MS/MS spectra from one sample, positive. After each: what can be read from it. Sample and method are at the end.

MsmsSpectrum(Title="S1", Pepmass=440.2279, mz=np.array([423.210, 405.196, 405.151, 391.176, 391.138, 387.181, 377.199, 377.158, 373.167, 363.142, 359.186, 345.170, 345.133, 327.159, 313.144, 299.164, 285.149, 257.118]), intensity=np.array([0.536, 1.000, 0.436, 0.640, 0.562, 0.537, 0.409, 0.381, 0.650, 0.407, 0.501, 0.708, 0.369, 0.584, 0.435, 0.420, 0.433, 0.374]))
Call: Ion C22H34NO8+, likely [M+NH4]+ of C22H30O8; structure open. RT = 7.4 min

MsmsSpectrum(Title="S2", Pepmass=337.1645, Z="1+", mz=np.array([337.165, 319.154, 305.139, 273.149, 259.133, 245.154, 245.117, 231.138, 231.102, 217.122, 213.128, 203.107, 199.112, 173.096, 171.117, 157.101, 145.101, 119.086]), intensity=np.array([0.899, 0.950, 0.609, 0.683, 1.000, 0.521, 0.648, 0.689, 0.519, 0.774, 0.596, 0.550, 0.555, 0.526, 0.683, 0.621, 0.493, 0.567]), ann=["precursor", "C18H23O5+ loss of H2O", "C17H21O5+ loss of CH4O", "C17H21O3+ loss of CH2O2 + H2O", "", "C16H21O2+ loss of C2H4O4", "C15H17O3+ loss of C3H8O3", "C15H19O2+ loss of C3H6O4", "C14H15O3+ loss of C4H10O3", "C14H17O2+ loss of C4H8O4", "C15H17O+ loss of C3H8O5", "C13H15O2+ loss of C5H10O4", "C14H15O+ loss of C4H10O5", "", "C13H15+ loss of C5H10O6", "", "C11H13+ loss of C7H12O6", "C9H11+"])
Call: Ion C18H25O6+, likely [M+H]+ of C18H24O6; structure open. RT = 7.7 min

MsmsSpectrum(Title="S3", Pepmass=452.2276, Z="1+", mz=np.array([435.208, 417.188, 403.180, 399.224, 399.176, 389.199, 385.165, 375.182, 371.185, 357.171, 357.133, 339.160, 325.144, 311.165, 311.128, 297.149, 269.154, 173.096]), intensity=np.array([0.590, 1.000, 0.615, 0.337, 0.315, 0.522, 0.603, 0.306, 0.445, 0.688, 0.326, 0.496, 0.410, 0.371, 0.303, 0.405, 0.356, 0.322]), ann=["", "", "", "", "", "", "C22H25O6+ loss of CH9NO2", "C21H27O6+ loss of C2H7NO2", "C22H27O5+ loss of CH7NO3", "C21H25O5+ loss of C2H9NO3", "", "C21H23O4+ loss of C2H11NO4", "C20H21O4+ loss of C3H13NO4", "C20H23O3+ loss of C3H11NO5", "", "", "C18H21O2+ loss of C5H13NO6", ""])
Call: Ion C23H34NO8+, likely [M+NH4]+ of C23H30O8; structure open. RT = 7.8 min

MsmsSpectrum(Title="S4", Pepmass=456.2226, Z="1+", mz=np.array([421.185, 407.175, 407.132, 393.195, 389.160, 379.177, 361.165, 361.127, 347.149, 343.154, 329.139, 315.160, 311.128, 301.144, 287.128, 283.133, 269.118, 241.122]), intensity=np.array([1.000, 0.680, 0.488, 0.417, 0.890, 0.531, 0.919, 0.418, 0.514, 0.646, 0.731, 0.431, 0.419, 0.506, 0.457, 0.493, 0.402, 0.462]), ann=["", "", "", "", "C21H25O7+ loss of CH9NO2", "C20H27O7+ loss of C2H7NO2", "C20H25O6+ loss of C2H9NO3", "", "C19H23O6+ loss of C3H11NO3", "C20H23O5+ loss of C2H11NO4", "C19H21O5+ loss of C3H13NO4", "C19H23O4+ loss of C3H11NO5", "C19H19O4+ loss of C3H15NO5", "", "", "", "", "C16H17O2+"])
Call: Ion formula C22H34NO9+; adduct and structure open. RT = 7.5 min

MsmsSpectrum(Title="S5", Pepmass=442.2073, Z="1+", mz=np.array([425.180, 407.207, 407.160, 393.193, 393.151, 375.187, 375.139, 365.160, 361.164, 347.150, 333.133, 329.169, 329.143, 315.160, 315.123, 287.129, 269.118, 255.102]), intensity=np.array([0.455, 0.587, 0.590, 0.442, 1.000, 0.456, 0.571, 0.604, 0.417, 0.772, 0.611, 0.448, 0.456, 0.475, 0.604, 0.543, 0.472, 0.435]), ann=["C21H29O9+ loss of NH3", "", "", "", "", "", "", "C19H25O7+ loss of C2H7NO2", "", "C19H23O6+ loss of C2H9NO3", "C18H21O6+ loss of C3H11NO3", "", "", "C19H23O4+ loss of C2H9NO5", "C18H19O5+ loss of C3H13NO4", "", "", ""])
Call: Best ion formula, uncertain: C21H32NO9+. This ion alone may not settle the call. RT = 7.8 min

MsmsSpectrum(Title="S6", Pepmass=393.1908, Z="1+", mz=np.array([393.192, 376.182, 375.182, 361.168, 357.170, 343.155, 329.175, 315.159, 301.144, 297.148, 269.153, 269.117, 255.138, 255.102, 241.123, 227.108, 185.096, 157.101]), intensity=np.array([0.790, 0.578, 0.724, 0.534, 0.566, 0.675, 0.749, 1.000, 0.531, 0.617, 0.768, 0.595, 0.724, 0.632, 0.681, 0.617, 0.592, 0.634]), ann=["precursor", "", "C21H27O6+ loss of H2O", "", "C21H25O5+ loss of 2 H2O", "C20H23O5+ loss of CH6O2", "C20H25O4+ loss of CH2O2 + H2O", "C19H23O4+ loss of C2H6O3", "C18H21O4+ loss of C3H8O3", "C19H21O3+ loss of C2H8O4", "", "", "", "", "C16H17O2+ loss of C5H12O5", "C15H15O2+ loss of C6H14O5", "C13H13O+", ""])
Call: Ion C21H29O7+, likely [M+H]+ of C21H28O7; structure open. RT = 7.5 min

MsmsSpectrum(Title="S7", Pepmass=412.1961, Z="1+", mz=np.array([395.169, 377.197, 377.159, 363.144, 359.186, 349.165, 345.133, 335.149, 331.154, 317.175, 317.138, 303.122, 299.128, 289.144, 285.112, 271.133, 257.118, 229.122]), intensity=np.array([0.800, 0.665, 1.000, 0.956, 0.439, 0.600, 0.701, 0.628, 0.544, 0.410, 0.880, 0.471, 0.485, 0.472, 0.482, 0.566, 0.478, 0.462]), ann=["", "", "", "C19H23O7+ loss of CH7NO", "", "C19H25O6+ loss of CH5NO2", "C19H21O6+ loss of CH9NO2", "C18H23O6+ loss of C2H7NO2", "C19H23O5+ loss of CH7NO3", "C19H25O4+ loss of CH5NO4", "C18H21O5+ loss of C2H9NO3", "", "C18H19O4+ loss of C2H11NO4", "C17H21O4+ loss of C3H9NO4", "C17H17O4+ loss of C3H13NO4", "C17H19O3+ loss of C3H11NO5", "", "C15H17O2+ loss of C5H13NO6"])
Call: Ion C20H30NO8+, likely [M+NH4]+ of C20H26O8; structure open. RT = 7.3 min

MsmsSpectrum(Title="S8", Pepmass=426.2122, mz=np.array([409.188, 391.175, 377.160, 373.165, 363.181, 359.149, 349.166, 345.170, 341.139, 331.154, 317.139, 313.144, 303.160, 299.128, 289.144, 285.149, 271.134, 243.138]), intensity=np.array([0.730, 1.000, 0.888, 0.499, 0.541, 0.737, 0.350, 0.511, 0.326, 0.846, 0.374, 0.595, 0.299, 0.409, 0.334, 0.498, 0.455, 0.314]), ann=["C21H29O8+ loss of NH3", "", "C20H25O7+ loss of CH7NO", "C21H25O6+ loss of 2 H2O + NH3", "C20H27O6+ loss of CH5NO2", "C20H23O6+ loss of CH9NO2", "C19H25O6+ loss of C2H7NO2", "C20H25O5+ loss of CH7NO3", "C20H21O5+ loss of CH11NO3", "C19H23O5+ loss of C2H9NO3", "C18H21O5+ loss of C3H11NO3", "C19H21O4+ loss of C2H11NO4", "C18H23O4+ loss of C3H9NO4", "C18H19O4+ loss of C3H13NO4", "C17H21O4+ loss of C4H11NO4", "C18H21O3+ loss of C3H11NO5", "", ""])
Call: Ion C21H32NO8+, likely [M+NH4]+ of C21H28O8; structure open. RT = 7.4 min

MsmsSpectrum(Title="S9", Pepmass=468.2228, Z="1+", mz=np.array([451.200, 433.182, 419.172, 415.223, 415.166, 405.194, 401.158, 391.179, 387.180, 373.165, 359.150, 355.155, 341.139, 337.144, 327.160, 313.145, 295.133, 119.086]), intensity=np.array([0.563, 1.000, 0.769, 0.463, 0.472, 0.488, 0.725, 0.429, 0.387, 0.821, 0.418, 0.556, 0.457, 0.365, 0.455, 0.520, 0.458, 0.363]), ann=["", "", "C22H27O8+ loss of CH7NO", "", "", "C22H29O7+ loss of CH5NO2", "", "", "", "C21H25O6+ loss of C2H9NO3", "C20H23O6+ loss of C3H11NO3", "C21H23O5+ loss of C2H11NO4", "C20H21O5+ loss of C3H13NO4", "C21H21O4+ loss of C2H13NO5", "C20H23O4+ loss of C3H11NO5", "", "", "C9H11+"])
Call: Ion C23H34NO9+, likely [M+NH4]+ of C23H30O9; structure open. RT = 7.3 min

MsmsSpectrum(Title="S10", Pepmass=438.2119, mz=np.array([421.186, 403.214, 403.172, 389.160, 385.206, 385.160, 375.181, 371.149, 361.165, 357.207, 357.170, 343.155, 329.139, 325.144, 315.160, 297.149, 283.133, 255.138]), intensity=np.array([0.801, 0.304, 1.000, 0.556, 0.352, 0.377, 0.507, 0.458, 0.404, 0.310, 0.450, 0.737, 0.310, 0.451, 0.362, 0.361, 0.391, 0.339]), ann=["C22H29O8+ loss of NH3", "", "", "C21H25O7+ loss of CH7NO", "", "", "C21H27O6+ loss of CH5NO2", "C21H23O6+ loss of CH9NO2", "C20H25O6+ loss of C2H7NO2", "", "C21H25O5+ loss of CH7NO3", "C20H23O5+ loss of C2H9NO3", "C19H21O5+ loss of C3H11NO3", "C20H21O4+ loss of C2H11NO4", "C19H23O4+ loss of C3H9NO4", "C19H21O3+ loss of C3H11NO5", "", "C17H19O2+ loss of C5H13NO6"])
Call: Ion C22H32NO8+, likely [M+NH4]+ of C22H28O8; structure open. RT = 7.4 min

MsmsSpectrum(Title="S11", Pepmass=421.1860, Z="1+", mz=np.array([421.188, 403.167, 389.159, 361.165, 343.154, 325.181, 311.128, 297.149, 283.134, 255.138, 241.122, 223.113, 199.112, 173.096, 157.101, 133.101, 123.081, 119.086]), intensity=np.array([1.000, 0.304, 0.319, 0.286, 0.382, 0.288, 0.350, 0.392, 0.416, 0.335, 0.310, 0.287, 0.342, 0.310, 0.342, 0.288, 0.315, 0.330]), ann=["precursor", "", "", "C20H25O6+ loss of C2H4O2", "C20H23O5+ loss of C2H6O3", "C21H25O3+ loss of CH4O5", "C19H19O4+ loss of C3H10O4", "C19H21O3+ loss of C3H8O5", "C18H19O3+ loss of C4H10O5", "", "C16H17O2+ loss of C6H12O6", "C16H15O+ loss of C6H14O7", "C14H15O+", "", "", "C10H13+", "C8H11O+", "C9H11+"])
Call: Ion C22H29O8+, likely [M+H]+ of C22H28O8; structure open. A better scan would help confirm this. RT = 7.9 min

MsmsSpectrum(Title="S12", Pepmass=438.2123, mz=np.array([421.184, 403.214, 403.170, 389.159, 385.204, 375.180, 371.147, 361.164, 357.169, 343.154, 329.138, 325.144, 311.128, 297.149, 283.133, 269.154, 255.139, 241.123]), intensity=np.array([0.726, 0.449, 1.000, 0.974, 0.411, 0.653, 0.569, 0.417, 0.441, 0.713, 0.385, 0.469, 0.345, 0.376, 0.355, 0.327, 0.333, 0.372]), ann=["", "", "", "C21H25O7+ loss of CH7NO", "", "C21H27O6+ loss of CH5NO2", "", "C20H25O6+ loss of C2H7NO2", "", "C20H23O5+ loss of C2H9NO3", "C19H21O5+ loss of C3H11NO3", "C20H21O4+ loss of C2H11NO4", "", "C19H21O3+ loss of C3H11NO5", "", "C18H21O2+ loss of C4H11NO6", "C17H19O2+ loss of C5H13NO6", "C16H17O2+ loss of C6H15NO6"])
Call: Ion C22H32NO8+, likely [M+NH4]+ of C22H28O8; structure open. RT = 7.9 min

MsmsSpectrum(Title="S13", Pepmass=426.2118, Z="1+", mz=np.array([409.188, 391.174, 377.160, 373.161, 363.181, 359.149, 349.165, 345.170, 331.154, 317.138, 313.144, 303.159, 299.128, 289.143, 285.149, 271.134, 243.138, 229.123]), intensity=np.array([0.565, 1.000, 0.847, 0.320, 0.483, 0.741, 0.354, 0.503, 0.879, 0.384, 0.517, 0.325, 0.490, 0.321, 0.468, 0.416, 0.420, 0.354]), ann=["C21H29O8+ loss of NH3", "", "C20H25O7+ loss of CH7NO", "", "C20H27O6+ loss of CH5NO2", "C20H23O6+ loss of CH9NO2", "C19H25O6+ loss of C2H7NO2", "C20H25O5+ loss of CH7NO3", "C19H23O5+ loss of C2H9NO3", "C18H21O5+ loss of C3H11NO3", "C19H21O4+ loss of C2H11NO4", "C18H23O4+ loss of C3H9NO4", "C18H19O4+ loss of C3H13NO4", "", "C18H21O3+ loss of C3H11NO5", "", "C16H19O2+ loss of C5H13NO6", "C15H17O2+ loss of C6H15NO6"])
Call: Ion C21H32NO8+, likely [M+NH4]+ of C21H28O8; structure open. RT = 7.6 min

MsmsSpectrum(Title="S14", Pepmass=442.2071, Z="1+", mz=np.array([425.180, 407.166, 393.154, 379.177, 375.182, 375.144, 365.160, 361.168, 347.149, 333.134, 329.138, 319.154, 315.123, 301.144, 287.128, 273.112, 269.118, 227.108]), intensity=np.array([0.430, 0.869, 1.000, 0.448, 0.433, 0.926, 0.524, 0.427, 0.781, 0.536, 0.625, 0.420, 0.586, 0.473, 0.556, 0.463, 0.514, 0.419]), ann=["", "", "", "C20H27O7+ loss of CH5NO2", "", "C20H23O7+ loss of CH9NO2", "C19H25O7+ loss of C2H7NO2", "", "C19H23O6+ loss of C2H9NO3", "C18H21O6+ loss of C3H11NO3", "C19H21O5+ loss of C2H11NO4", "C18H23O5+ loss of C3H9NO4", "C18H19O5+ loss of C3H13NO4", "C18H21O4+ loss of C3H11NO5", "", "", "", "C15H15O2+"])
Call: Ion C21H32NO9+, likely [M+NH4]+ of C21H28O9; structure open. RT = 7.3 min

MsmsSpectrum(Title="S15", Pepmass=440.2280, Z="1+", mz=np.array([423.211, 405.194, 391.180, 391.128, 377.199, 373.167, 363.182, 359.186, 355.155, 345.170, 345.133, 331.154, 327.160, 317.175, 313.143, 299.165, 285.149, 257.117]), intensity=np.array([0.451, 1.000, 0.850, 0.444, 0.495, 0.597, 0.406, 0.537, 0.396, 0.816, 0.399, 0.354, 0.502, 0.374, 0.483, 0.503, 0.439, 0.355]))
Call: Ion C22H34NO8+, likely [M+NH4]+ of C22H30O8; structure open. RT = 7.7 min

MsmsSpectrum(Title="S16", Pepmass=454.2068, mz=np.array([437.176, 419.209, 419.169, 405.151, 401.202, 391.174, 387.189, 387.139, 377.159, 373.204, 373.165, 359.149, 345.133, 341.171, 341.141, 327.123, 313.144, 271.134]), intensity=np.array([0.628, 0.868, 0.932, 1.000, 0.531, 0.655, 0.477, 0.666, 0.491, 0.491, 0.506, 0.883, 0.594, 0.484, 0.477, 0.476, 0.542, 0.479]), ann=["", "", "", "", "", "", "C18H29NO8+•", "", "C20H25O7+ loss of C2H7NO2", "", "C21H25O6+ loss of CH7NO3", "C20H23O6+ loss of C2H9NO3", "C19H21O6+ loss of C3H11NO3", "", "", "C19H19O5+ loss of C3H13NO4", "C19H21O4+ loss of C3H11NO5", "C17H19O3+ loss of C5H13NO6"])
Call: Ion formula C22H32NO9+; adduct and structure open. RT = 7.4 min

MsmsSpectrum(Title="S17", Pepmass=400.1964, Z="1+", mz=np.array([383.170, 365.159, 351.144, 337.165, 333.133, 323.149, 319.154, 319.118, 305.138, 291.123, 287.128, 277.143, 273.112, 263.128, 259.132, 245.117, 231.101, 217.122]), intensity=np.array([0.514, 0.790, 1.000, 0.414, 0.743, 0.518, 0.429, 0.359, 0.979, 0.570, 0.462, 0.400, 0.620, 0.505, 0.344, 0.700, 0.397, 0.376]), ann=["C19H27O8+ loss of NH3", "", "", "C18H25O6+ loss of CH5NO2", "C18H21O6+ loss of CH9NO2", "C17H23O6+ loss of C2H7NO2", "C18H23O5+ loss of CH7NO3", "C17H19O6+ loss of C2H11NO2", "C17H21O5+ loss of C2H9NO3", "C16H19O5+ loss of C3H11NO3", "C17H19O4+ loss of C2H11NO4", "C16H21O4+ loss of C3H9NO4", "C16H17O4+ loss of C3H13NO4", "C15H19O4+ loss of C4H11NO4", "", "", "", "C14H17O2+ loss of C5H13NO6"])
Call: Ion C19H30NO8+, likely [M+NH4]+ of C19H26O8; structure open. RT = 7.6 min

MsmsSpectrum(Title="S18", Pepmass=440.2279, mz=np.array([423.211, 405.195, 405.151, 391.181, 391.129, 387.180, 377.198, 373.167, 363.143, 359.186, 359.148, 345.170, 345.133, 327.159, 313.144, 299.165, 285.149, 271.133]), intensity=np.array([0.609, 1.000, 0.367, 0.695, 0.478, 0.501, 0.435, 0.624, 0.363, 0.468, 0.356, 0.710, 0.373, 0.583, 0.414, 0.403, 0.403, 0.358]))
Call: Ion C22H34NO8+, likely [M+NH4]+ of C22H30O8; structure open. RT = 7.6 min

MsmsSpectrum(Title="S19", Pepmass=438.2117, Z="1+", mz=np.array([421.186, 403.215, 403.172, 389.160, 385.161, 375.181, 371.149, 361.165, 357.207, 357.170, 343.155, 329.139, 325.144, 315.159, 311.128, 301.144, 297.149, 283.133]), intensity=np.array([0.756, 0.308, 1.000, 0.456, 0.412, 0.529, 0.427, 0.349, 0.264, 0.404, 0.634, 0.283, 0.392, 0.313, 0.268, 0.271, 0.369, 0.316]), ann=["C22H29O8+ loss of NH3", "", "", "C21H25O7+ loss of CH7NO", "", "C21H27O6+ loss of CH5NO2", "C21H23O6+ loss of CH9NO2", "C20H25O6+ loss of C2H7NO2", "", "C21H25O5+ loss of CH7NO3", "C20H23O5+ loss of C2H9NO3", "C19H21O5+ loss of C3H11NO3", "C20H21O4+ loss of C2H11NO4", "C19H23O4+ loss of C3H9NO4", "C19H19O4+ loss of C3H13NO4", "C18H21O4+ loss of C4H11NO4", "C19H21O3+ loss of C3H11NO5", ""])
Call: Ion C22H32NO8+, likely [M+NH4]+ of C22H28O8; structure open. RT = 7.5 min

MsmsSpectrum(Title="S20", Pepmass=456.2230, Z="1+", mz=np.array([421.185, 407.173, 393.193, 389.160, 379.180, 361.165, 347.149, 343.154, 329.139, 315.160, 315.123, 311.128, 301.144, 287.129, 283.133, 269.118, 241.124, 231.102]), intensity=np.array([0.910, 1.000, 0.422, 0.847, 0.461, 0.823, 0.543, 0.492, 0.668, 0.399, 0.433, 0.490, 0.597, 0.429, 0.551, 0.530, 0.484, 0.472]), ann=["", "", "C21H29O7+ loss of CH5NO2", "C21H25O7+ loss of CH9NO2", "", "C20H25O6+ loss of C2H9NO3", "C19H23O6+ loss of C3H11NO3", "", "C19H21O5+ loss of C3H13NO4", "C19H23O4+ loss of C3H11NO5", "", "C19H19O4+ loss of C3H15NO5", "", "", "", "", "C16H17O2+", "C14H15O3+"])
Call: Ion C22H34NO9+, likely [M+NH4]+ of C22H30O9; structure open. RT = 7.9 min

MsmsSpectrum(Title="S21", Pepmass=379.1753, Z="1+", mz=np.array([379.175, 361.164, 347.150, 329.139, 319.155, 301.180, 301.144, 287.129, 283.133, 273.150, 269.118, 259.133, 255.138, 241.122, 227.107, 213.128, 199.112, 157.101]), intensity=np.array([0.967, 0.771, 0.505, 0.561, 0.565, 0.474, 1.000, 0.659, 0.545, 0.489, 0.833, 0.709, 0.541, 0.803, 0.636, 0.590, 0.686, 0.588]), ann=["precursor", "C20H25O6+ loss of H2O", "C19H23O6+ loss of CH4O", "C19H21O5+ loss of CH6O2", "C18H23O5+ loss of C2H4O2", "C19H25O3+ loss of CH2O4", "C18H21O4+ loss of C2H6O3", "C17H19O4+ loss of C3H8O3", "C18H19O3+ loss of C2H8O4", "C17H21O3+ loss of C3H6O4", "C17H17O3+ loss of C3H10O4", "", "C17H19O2+ loss of C3H8O5", "", "C15H15O2+ loss of C5H12O5", "C15H17O+ loss of C5H10O6", "C14H15O+ loss of C6H12O6", ""])
Call: Ion C20H27O7+, likely [M+H]+ of C20H26O7; structure open. RT = 8.0 min

MsmsSpectrum(Title="S22", Pepmass=379.1754, Z="1+", mz=np.array([379.175, 361.165, 347.150, 343.154, 333.169, 319.154, 315.159, 301.144, 287.128, 283.133, 273.149, 259.133, 255.138, 245.117, 241.122, 213.128, 171.117, 157.101]), intensity=np.array([1.000, 0.611, 0.604, 0.455, 0.502, 0.540, 0.546, 0.852, 0.540, 0.468, 0.595, 0.527, 0.667, 0.442, 0.586, 0.507, 0.479, 0.468]), ann=["precursor", "C20H25O6+ loss of H2O", "C19H23O6+ loss of CH4O", "C20H23O5+ loss of 2 H2O", "", "C18H23O5+ loss of C2H4O2", "C19H23O4+ loss of CH2O2 + H2O", "C18H21O4+ loss of C2H6O3", "C17H19O4+ loss of C3H8O3", "C18H19O3+ loss of C2H8O4", "C17H21O3+ loss of C3H6O4", "C16H19O3+ loss of C4H8O4", "", "", "C16H17O2+ loss of C4H10O5", "C15H17O+ loss of C5H10O6", "C13H15+", ""])
Call: Ion C20H27O7+, likely [M+H]+ of C20H26O7; structure open. RT = 7.3 min

MsmsSpectrum(Title="S23", Pepmass=426.2120, Z="1+", mz=np.array([409.188, 391.174, 377.160, 373.162, 363.180, 359.149, 349.165, 345.170, 331.154, 317.139, 313.144, 303.159, 299.128, 289.143, 285.149, 271.133, 257.117, 253.123]), intensity=np.array([0.711, 1.000, 0.998, 0.460, 0.526, 0.875, 0.486, 0.466, 0.982, 0.625, 0.571, 0.465, 0.629, 0.474, 0.587, 0.640, 0.536, 0.420]), ann=["C21H29O8+ loss of NH3", "", "C20H25O7+ loss of CH7NO", "", "C20H27O6+ loss of CH5NO2", "C20H23O6+ loss of CH9NO2", "C19H25O6+ loss of C2H7NO2", "C20H25O5+ loss of CH7NO3", "C19H23O5+ loss of C2H9NO3", "C18H21O5+ loss of C3H11NO3", "C19H21O4+ loss of C2H11NO4", "C18H23O4+ loss of C3H9NO4", "C18H19O4+ loss of C3H13NO4", "C17H21O4+ loss of C4H11NO4", "C18H21O3+ loss of C3H11NO5", "", "", ""])
Call: Ion C21H32NO8+, likely [M+NH4]+ of C21H28O8; structure open. RT = 7.8 min

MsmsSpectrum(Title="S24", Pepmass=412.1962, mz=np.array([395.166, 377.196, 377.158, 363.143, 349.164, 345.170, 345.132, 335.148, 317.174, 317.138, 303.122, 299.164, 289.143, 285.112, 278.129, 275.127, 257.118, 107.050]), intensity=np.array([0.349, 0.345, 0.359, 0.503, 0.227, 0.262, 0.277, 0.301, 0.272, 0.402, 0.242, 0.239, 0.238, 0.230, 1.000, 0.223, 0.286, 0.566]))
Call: Ion formula C20H30NO8+; adduct and structure open. A better scan would help confirm this. RT = 7.9 min

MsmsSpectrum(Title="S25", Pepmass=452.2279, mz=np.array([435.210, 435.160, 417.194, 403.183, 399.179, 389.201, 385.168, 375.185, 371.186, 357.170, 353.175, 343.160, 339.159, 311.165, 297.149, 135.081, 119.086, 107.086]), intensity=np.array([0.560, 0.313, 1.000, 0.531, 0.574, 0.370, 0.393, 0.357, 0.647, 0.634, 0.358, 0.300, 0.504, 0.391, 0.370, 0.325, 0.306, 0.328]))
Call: Ion C23H34NO8+, likely [M+NH4]+ of C23H30O8; structure open. RT = 7.3 min

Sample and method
Source given for the study: environmental samples
MS platform: Q Exactive
Study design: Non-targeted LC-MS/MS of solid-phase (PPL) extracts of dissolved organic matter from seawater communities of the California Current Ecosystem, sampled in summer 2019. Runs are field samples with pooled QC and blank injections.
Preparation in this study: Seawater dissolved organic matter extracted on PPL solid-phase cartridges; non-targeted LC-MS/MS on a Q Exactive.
Extract: PPL solid-phase extraction
Material: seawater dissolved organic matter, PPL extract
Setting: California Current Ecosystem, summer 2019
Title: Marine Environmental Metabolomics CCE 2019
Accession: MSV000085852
